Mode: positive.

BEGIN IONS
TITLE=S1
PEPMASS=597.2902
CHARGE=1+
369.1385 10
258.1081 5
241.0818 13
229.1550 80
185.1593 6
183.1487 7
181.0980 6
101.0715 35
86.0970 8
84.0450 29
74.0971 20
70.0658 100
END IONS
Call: C26H41N6O10+; most likely C26H40N6O10 as [M+H]+. No structure assigned. Retention time: 1.4 min.
Fragment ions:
- 241.0818 C10H13N2O5+
- 229.1550 C11H21N2O3+
- 183.1487 C10H19N2O+
- 181.0980 C9H13N2O2+
- 101.0715 C4H9N2O+
- 86.0970 C5H12N+
- 84.0450 C4H6NO+
- 74.0971 C4H12N+
- 70.0658 C4H8N+

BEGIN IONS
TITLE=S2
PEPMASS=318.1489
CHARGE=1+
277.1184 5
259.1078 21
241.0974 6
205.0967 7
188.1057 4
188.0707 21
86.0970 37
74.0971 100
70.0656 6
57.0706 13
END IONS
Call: Best ion formula, uncertain: C13H24N3O4S+. This spectrum alone may not be enough to confirm it. Retention time: 1.7 min.
Fragment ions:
- 205.0967 C11H13N2O2+
- 188.0707 C11H10NO2+
- 86.0970 C5H12N+
- 74.0971 C4H12N+
- 70.0656 C4H8N+
- 57.0706 C4H9+
Chance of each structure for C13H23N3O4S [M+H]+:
- Met-Ala-Pro, CSCCC(N)C(=O)NC(C)C(=O)N1CCCC1C(=O)O (0.26)
- other (0.74)

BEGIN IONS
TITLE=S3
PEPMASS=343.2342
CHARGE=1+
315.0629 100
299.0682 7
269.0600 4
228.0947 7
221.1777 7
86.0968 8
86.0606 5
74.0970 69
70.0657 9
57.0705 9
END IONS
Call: Best ion formula, uncertain: C16H31N4O4+. This spectrum alone may not be enough to confirm it. Retention time: 1.9 min.

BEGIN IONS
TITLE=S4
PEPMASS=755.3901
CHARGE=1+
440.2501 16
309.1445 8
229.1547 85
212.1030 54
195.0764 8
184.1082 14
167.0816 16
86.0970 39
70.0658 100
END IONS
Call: By mass alone: 167.0816 C8H11N2O2+, 86.0970 C5H12N+. Commonly read as 86.0970 (leucine or isoleucine immonium), though other structures fit. Retention time: 1.9 min.

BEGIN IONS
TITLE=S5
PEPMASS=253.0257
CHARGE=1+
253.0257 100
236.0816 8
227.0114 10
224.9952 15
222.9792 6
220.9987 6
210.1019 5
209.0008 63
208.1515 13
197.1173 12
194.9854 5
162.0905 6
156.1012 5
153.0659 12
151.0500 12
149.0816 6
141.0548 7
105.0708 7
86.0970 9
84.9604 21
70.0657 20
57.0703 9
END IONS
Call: Composition C8H10N2NaO4S+; not identified further. Another ion of the same compound would help confirm this. Retention time: 0.9 min.

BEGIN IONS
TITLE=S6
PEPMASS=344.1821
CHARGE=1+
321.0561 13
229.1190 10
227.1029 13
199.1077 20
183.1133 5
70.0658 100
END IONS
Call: [M+H]+ of C15H25N3O6; probably Pro-Glu-Val, CC(C)C(NC(=O)C(CCC(=O)O)NC(=O)C1CCCN1)C(=O)O or a near isomer. Class: Carboxylic acids and derivatives. Retention time: 0.7 min.
Fragment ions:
- 229.1190 C10H17N2O4+
- 227.1029 C10H15N2O4+
- 199.1077 C9H15N2O3+
- 183.1133 C9H15N2O2+
- 70.0658 C4H8N+
Chance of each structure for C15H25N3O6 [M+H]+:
- Pro-Glu-Val, CC(C)C(NC(=O)C(CCC(=O)O)NC(=O)C1CCCN1)C(=O)O (0.76)
- other (0.24)

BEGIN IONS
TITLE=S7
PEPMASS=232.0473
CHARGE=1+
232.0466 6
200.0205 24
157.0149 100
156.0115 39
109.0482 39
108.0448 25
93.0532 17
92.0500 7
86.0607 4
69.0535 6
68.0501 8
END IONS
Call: Composition C8H11N2O4S+; not identified further. What was isolated is the M+1 isotope of that ion. Retention time: 1.2 min.

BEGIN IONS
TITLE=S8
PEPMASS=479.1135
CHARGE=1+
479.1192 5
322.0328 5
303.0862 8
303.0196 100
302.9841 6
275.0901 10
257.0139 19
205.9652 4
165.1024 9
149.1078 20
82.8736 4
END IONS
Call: By mass alone: 165.1024 C9H13N2O+, 149.1078 C9H13N2+. Retention time: 0.6 min.

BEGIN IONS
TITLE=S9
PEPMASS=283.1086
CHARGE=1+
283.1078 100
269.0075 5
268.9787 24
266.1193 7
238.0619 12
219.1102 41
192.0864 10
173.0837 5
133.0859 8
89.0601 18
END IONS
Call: By mass alone: 89.0601 C4H9O2+. Commonly read as 89.0601 (polyethylene glycol unit), though other structures fit. Retention time: 0.9 min.

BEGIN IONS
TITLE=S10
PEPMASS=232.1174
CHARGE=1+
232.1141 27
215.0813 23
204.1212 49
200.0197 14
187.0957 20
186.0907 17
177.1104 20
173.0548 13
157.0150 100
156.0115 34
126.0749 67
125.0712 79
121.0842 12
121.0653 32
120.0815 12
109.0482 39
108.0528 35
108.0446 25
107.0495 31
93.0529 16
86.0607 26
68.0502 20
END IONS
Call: Neutral losses: CH3NO to 187.0957, C6H10O4 to 86.0607. By mass alone: 125.0712 C6H9N2O+, 120.0815 C8H10N+, 86.0607 C4H8NO+. Retention time: 0.9 min.

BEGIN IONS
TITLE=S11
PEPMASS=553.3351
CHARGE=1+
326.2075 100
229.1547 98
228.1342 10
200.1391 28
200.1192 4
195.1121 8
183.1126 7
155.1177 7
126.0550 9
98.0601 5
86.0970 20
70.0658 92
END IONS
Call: C26H45N6O7+; most likely C26H44N6O7 as [M+H]+. No structure assigned. This scan alone may not settle the call. Retention time: 2.0 min.
Fragment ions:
- 326.2075 C16H28N3O4+
- 229.1547 C11H21N2O3+
- 228.1342 C10H18N3O3+
- 200.1391 C9H18N3O2+
- 200.1192 C12H14N3+
- 183.1126 C9H15N2O2+
- 155.1177 C8H15N2O+
- 126.0550 C6H8NO2+
- 98.0601 C5H8NO+
- 86.0970 C5H12N+
- 70.0658 C4H8N+

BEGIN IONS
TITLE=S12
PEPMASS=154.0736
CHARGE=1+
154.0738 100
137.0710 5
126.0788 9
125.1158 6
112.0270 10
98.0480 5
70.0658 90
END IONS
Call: Neutral losses: C3H6 to 112.0270. By mass alone: 137.0710 C7H9N2O+. Retention time: 1.5 min.

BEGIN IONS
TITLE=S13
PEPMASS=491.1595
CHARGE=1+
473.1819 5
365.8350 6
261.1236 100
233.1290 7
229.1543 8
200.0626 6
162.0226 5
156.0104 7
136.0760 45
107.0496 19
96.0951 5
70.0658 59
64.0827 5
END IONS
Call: By mass alone: 136.0760 C8H10NO+, 107.0496 C7H7O+. Commonly read as 136.0760 (tyrosine immonium), though other structures fit. Retention time: 1.0 min.

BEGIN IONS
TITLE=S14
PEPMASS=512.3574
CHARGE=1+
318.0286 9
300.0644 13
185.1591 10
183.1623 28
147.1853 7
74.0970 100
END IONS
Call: Formula candidates: C28H50NO7+ (45% of fragment height). By mass alone: 74.0970 C4H12N+. Retention time: 0.7 min.

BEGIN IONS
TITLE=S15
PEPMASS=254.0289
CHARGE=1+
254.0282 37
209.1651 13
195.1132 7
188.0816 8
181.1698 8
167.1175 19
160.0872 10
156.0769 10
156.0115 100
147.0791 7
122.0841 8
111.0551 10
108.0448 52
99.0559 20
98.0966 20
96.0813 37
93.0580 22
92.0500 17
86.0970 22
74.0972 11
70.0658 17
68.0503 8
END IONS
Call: By mass alone: 108.0448 C6H6NO+, 92.0500 C6H6N+. Retention time: 1.0 min.

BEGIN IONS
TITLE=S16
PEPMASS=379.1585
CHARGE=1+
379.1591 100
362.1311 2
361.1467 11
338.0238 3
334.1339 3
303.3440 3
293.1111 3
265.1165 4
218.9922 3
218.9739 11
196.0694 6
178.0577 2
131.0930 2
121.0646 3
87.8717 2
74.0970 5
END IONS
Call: By mass alone: 121.0646 C8H9O+, 74.0970 C4H12N+. Retention time: 1.7 min.

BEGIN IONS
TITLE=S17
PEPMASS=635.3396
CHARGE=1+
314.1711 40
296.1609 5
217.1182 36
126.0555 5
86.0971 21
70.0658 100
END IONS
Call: Best ion formula, uncertain: C30H47N6O9+. Retention time: 1.7 min.
Fragment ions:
- 314.1711 C14H24N3O5+
- 296.1609 C14H22N3O4+
- 217.1182 C9H17N2O4+
- 126.0555 C6H8NO2+
- 86.0971 C5H12N+
- 70.0658 C4H8N+

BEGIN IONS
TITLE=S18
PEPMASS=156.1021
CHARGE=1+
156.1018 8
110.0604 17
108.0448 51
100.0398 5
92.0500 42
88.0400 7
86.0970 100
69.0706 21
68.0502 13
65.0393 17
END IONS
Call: C8H14NO2+; most likely C8H13NO2 as [M+H]+. No structure assigned. Retention time: 1.3 min.
Fragment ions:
- 156.1018 C8H14NO2+ (precursor)
- 110.0604 C6H8NO+ loss of C2H6O
- 108.0448 C6H6NO+ loss of C2H8O
- 100.0398 C4H6NO2+ loss of C4H8
- 92.0500 C6H6N+ loss of C2H8O2
- 88.0400 C3H6NO2+ loss of C5H8
- 86.0970 C5H12N+ loss of C3H2O2
- 69.0706 C5H9+ loss of C3H5NO2
- 68.0502 C4H6N+ loss of C4H8O2
- 65.0393 C5H5+ loss of C3H9NO2

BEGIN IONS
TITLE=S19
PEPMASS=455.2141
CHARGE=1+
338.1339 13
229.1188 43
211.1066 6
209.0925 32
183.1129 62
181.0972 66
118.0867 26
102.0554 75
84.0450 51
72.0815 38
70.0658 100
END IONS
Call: C20H31N4O8+; most likely C20H30N4O8 as [M+H]+. No structure assigned. Class: Polypeptides. Retention time: 1.4 min.
Fragment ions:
- 229.1188 C10H17N2O4+
- 209.0925 C10H13N2O3+
- 183.1129 C9H15N2O2+
- 181.0972 C9H13N2O2+
- 118.0867 C5H12NO2+
- 102.0554 C4H8NO2+
- 84.0450 C4H6NO+
- 72.0815 C4H10N+
- 70.0658 C4H8N+
Chance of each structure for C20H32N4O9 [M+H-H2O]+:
- CC(C)C(NC(=O)C(CCC(=O)O)NC(=O)C1CCCN1C(=O)C(N)CCC(=O)O)C(=O)O (in silico) (0.10)
- other (0.90)

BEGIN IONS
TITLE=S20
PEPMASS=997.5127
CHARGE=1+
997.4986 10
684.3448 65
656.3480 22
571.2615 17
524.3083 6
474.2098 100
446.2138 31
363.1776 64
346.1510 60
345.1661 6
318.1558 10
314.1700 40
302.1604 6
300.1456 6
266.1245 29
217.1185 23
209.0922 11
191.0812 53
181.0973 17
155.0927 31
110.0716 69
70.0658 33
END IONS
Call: Best ion formula, uncertain: C46H69N12O13+. Retention time: 1.5 min.
Fragment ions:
- 571.2615 C25H39N4O11+
- 446.2138 C19H32N3O9+
- 345.1661 C15H25N2O7+
- 302.1604 C14H24NO6+
- 217.1185 C9H17N2O4+
- 209.0922 C10H13N2O3+
- 191.0812 C10H11N2O2+
- 181.0973 C9H13N2O2+
- 155.0927 C6H11N4O+
- 110.0716 C5H8N3+
- 70.0658 C4H8N+

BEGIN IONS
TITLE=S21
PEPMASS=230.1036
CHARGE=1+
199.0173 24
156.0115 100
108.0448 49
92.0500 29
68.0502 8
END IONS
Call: By mass alone: 108.0448 C6H6NO+, 92.0500 C6H6N+. Retention time: 1.2 min.

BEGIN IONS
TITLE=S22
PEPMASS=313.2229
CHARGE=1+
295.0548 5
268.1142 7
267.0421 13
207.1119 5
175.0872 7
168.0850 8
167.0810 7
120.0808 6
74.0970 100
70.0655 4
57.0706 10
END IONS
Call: By mass alone: 120.0808 C8H10N+, 74.0970 C4H12N+. Retention time: 1.8 min.

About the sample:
Source: Bacillus subtilis
Sample metadata: treatment: asulam
Title: ChemProp2-Xenobiotic Metabolism
